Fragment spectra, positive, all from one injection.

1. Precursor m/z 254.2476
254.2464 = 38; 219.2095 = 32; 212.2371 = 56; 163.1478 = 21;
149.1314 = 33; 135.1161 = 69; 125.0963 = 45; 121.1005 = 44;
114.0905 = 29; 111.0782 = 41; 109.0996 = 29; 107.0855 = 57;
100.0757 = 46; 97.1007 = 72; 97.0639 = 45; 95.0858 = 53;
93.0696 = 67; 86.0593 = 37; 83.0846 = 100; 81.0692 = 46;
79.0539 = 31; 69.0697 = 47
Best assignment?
Ion C16H32NO+, likely [M+H]+ of C16H31NO; structure open. Class: Fatty Acyls. (p = 0.73). RT = 433 s.
Assigned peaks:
  69.0697 C5H9+
  79.0539 C6H7+
  81.0692 C6H9+
  83.0846 C6H11+
  86.0593 C4H8NO+
  93.0696 C7H9+
  95.0858 C7H11+
  97.0639 C6H9O+
  97.1007 C7H13+
  100.0757 C5H10NO+
  107.0855 C8H11+
  114.0905 C6H12NO+
  121.1005 C9H13+
  125.0963 C8H13O+
  135.1161 C10H15+
  212.2371 C14H30N+
  219.2095 C16H27+
  254.2464 precursor

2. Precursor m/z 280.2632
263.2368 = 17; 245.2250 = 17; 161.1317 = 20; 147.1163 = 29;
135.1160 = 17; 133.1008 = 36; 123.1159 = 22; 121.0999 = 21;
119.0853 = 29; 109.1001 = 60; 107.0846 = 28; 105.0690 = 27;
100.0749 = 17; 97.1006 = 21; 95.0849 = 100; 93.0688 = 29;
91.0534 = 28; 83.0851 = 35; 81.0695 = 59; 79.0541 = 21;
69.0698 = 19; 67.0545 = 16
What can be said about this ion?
Ion formula C18H34NO+; adduct and structure open. Class: Fatty Acyls. (p = 1.00). RT = 448 s.
Assigned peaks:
  67.0545 C5H7+
  69.0698 C5H9+
  79.0541 C6H7+
  81.0695 C6H9+
  83.0851 C6H11+
  91.0534 C7H7+
  93.0688 C7H9+
  95.0849 C7H11+
  97.1006 C7H13+
  100.0749 C5H10NO+
  105.0690 C8H9+
  107.0846 C8H11+
  109.1001 C8H13+
  119.0853 C9H11+
  123.1159 C9H15+
  133.1008 C10H13+
  135.1160 C10H15+
  147.1163 C11H15+
  263.2368 C18H31O+

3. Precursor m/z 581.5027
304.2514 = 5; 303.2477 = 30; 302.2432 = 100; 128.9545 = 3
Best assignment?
Ion formula C36H66N2NaO2+; adduct and structure open. This ion alone may not settle the call. RT = 449 s

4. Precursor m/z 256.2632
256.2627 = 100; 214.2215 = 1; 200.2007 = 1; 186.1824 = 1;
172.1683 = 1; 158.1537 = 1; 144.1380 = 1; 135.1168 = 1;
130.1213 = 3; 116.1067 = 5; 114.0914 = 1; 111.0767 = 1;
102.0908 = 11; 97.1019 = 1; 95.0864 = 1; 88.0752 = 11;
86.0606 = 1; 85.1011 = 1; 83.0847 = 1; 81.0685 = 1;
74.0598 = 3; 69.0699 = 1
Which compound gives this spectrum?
[M+H]+ of C16H33NO; probably amylamine-C11:0, CCCCCCCCCCC(=O)NCCCCC or a near isomer. Class: Fatty Acyls. (p = 0.73). RT = 467 s.
Assigned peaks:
  69.0699 C5H9+
  74.0598 C3H8NO+
  83.0847 C6H11+
  85.1011 C6H13+
  86.0606 C4H8NO+
  88.0752 C4H10NO+
  97.1019 C7H13+
  102.0908 C5H12NO+
  114.0914 C6H12NO+
  116.1067 C6H14NO+
  135.1168 C10H15+
  144.1380 C8H18NO+
  158.1537 C9H20NO+
  200.2007 C12H26NO+
  256.2627 precursor

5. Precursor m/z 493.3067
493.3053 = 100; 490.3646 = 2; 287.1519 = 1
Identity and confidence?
Ion formula probably C30H41N2O4+. A better scan would help confirm this. RT = 472 s

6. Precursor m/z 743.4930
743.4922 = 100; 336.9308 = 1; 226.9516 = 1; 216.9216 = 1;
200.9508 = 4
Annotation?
Ion formula probably C38H72NaO12+. This ion alone may not settle the call. (p = 0.87). RT = 484 s.
Assigned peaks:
  200.9508 C2HO11+
  743.4922 precursor

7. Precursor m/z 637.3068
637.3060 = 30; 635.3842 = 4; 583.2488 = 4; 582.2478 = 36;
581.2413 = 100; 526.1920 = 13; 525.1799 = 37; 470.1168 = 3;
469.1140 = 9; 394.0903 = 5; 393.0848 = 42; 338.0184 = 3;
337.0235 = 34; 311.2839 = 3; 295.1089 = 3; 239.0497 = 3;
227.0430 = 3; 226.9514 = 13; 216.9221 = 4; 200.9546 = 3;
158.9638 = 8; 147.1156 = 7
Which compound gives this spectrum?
Ion formula probably C33H51O8P2+. (p = 0.58). RT = 491 s.
Ranked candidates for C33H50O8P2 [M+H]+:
  CC(C)(C)c1ccc(OP2(=O)OCC3(CO2)COP(=O)(Oc2ccc(C(C)(C)C)cc2C(C)(C)C)OC3)c(C(C)(C)C)c1 (0.47)
  not listed (0.53)
Assigned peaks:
  337.0235 C11H15O8P2+
  393.0848 C15H23O8P2+
  525.1799 C25H35O8P2+
  581.2413 C29H43O8P2+
  582.2478 C29H44O8P2+•
  637.3060 precursor

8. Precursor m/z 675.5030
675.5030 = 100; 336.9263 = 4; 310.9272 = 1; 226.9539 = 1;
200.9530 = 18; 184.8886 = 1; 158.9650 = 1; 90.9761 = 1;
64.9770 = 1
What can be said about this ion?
Reads as inorganic or metal-containing ion. (p = 0.80). RT = 539 s

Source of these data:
Source given for the study: Marine Sediment
Mass spectrometer: impact
Material: marine reef sediment
Extract: 50% methanol
Method: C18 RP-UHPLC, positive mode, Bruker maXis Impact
Project: SEED Sediment Samples Dec 2018
Keywords: Marine Sediment, Reef, Soil
Accession: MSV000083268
